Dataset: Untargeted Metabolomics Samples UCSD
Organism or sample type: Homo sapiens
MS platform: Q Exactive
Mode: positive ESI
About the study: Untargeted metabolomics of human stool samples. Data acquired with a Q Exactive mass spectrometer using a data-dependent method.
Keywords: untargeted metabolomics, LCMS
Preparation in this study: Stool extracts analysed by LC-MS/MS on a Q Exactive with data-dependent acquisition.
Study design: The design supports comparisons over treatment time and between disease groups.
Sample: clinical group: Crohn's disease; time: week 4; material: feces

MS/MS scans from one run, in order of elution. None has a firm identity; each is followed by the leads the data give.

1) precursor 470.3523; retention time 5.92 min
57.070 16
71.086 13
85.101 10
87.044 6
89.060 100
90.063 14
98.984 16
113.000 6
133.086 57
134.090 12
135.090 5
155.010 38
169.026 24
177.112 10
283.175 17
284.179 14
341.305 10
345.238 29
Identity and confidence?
By mass alone: 133.086 C6H13O3+, 89.060 C4H9O2+, 87.044 C4H7O2+, 85.101 C6H13+, 71.086 C5H11+, 57.070 C4H9+. No formula scored well. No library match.

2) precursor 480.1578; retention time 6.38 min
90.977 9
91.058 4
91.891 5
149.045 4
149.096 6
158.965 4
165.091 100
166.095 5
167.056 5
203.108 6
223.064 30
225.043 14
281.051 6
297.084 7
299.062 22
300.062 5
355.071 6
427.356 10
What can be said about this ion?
Reads as metal adduct ion.

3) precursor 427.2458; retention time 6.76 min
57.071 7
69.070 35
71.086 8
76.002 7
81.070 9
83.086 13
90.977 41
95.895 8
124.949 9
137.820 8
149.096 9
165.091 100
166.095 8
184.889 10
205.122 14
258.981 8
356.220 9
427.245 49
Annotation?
By mass alone: 149.096 C10H13O+, 83.086 C6H11+, 81.070 C6H9+, 71.086 C5H11+, 69.070 C5H9+, 57.071 C4H9+. No formula scored well. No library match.

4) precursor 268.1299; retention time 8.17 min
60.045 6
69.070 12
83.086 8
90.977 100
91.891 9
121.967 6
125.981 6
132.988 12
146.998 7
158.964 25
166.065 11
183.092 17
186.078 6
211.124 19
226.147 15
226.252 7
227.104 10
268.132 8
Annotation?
By mass alone: 83.086 C6H11+, 69.070 C5H9+, 60.045 C2H6NO+. No formula scored well. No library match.

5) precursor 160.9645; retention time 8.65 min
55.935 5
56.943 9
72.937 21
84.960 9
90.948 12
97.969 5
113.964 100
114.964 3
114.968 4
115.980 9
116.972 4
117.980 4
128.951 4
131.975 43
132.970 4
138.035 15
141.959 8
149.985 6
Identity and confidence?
Reads as inorganic or metal-containing ion.
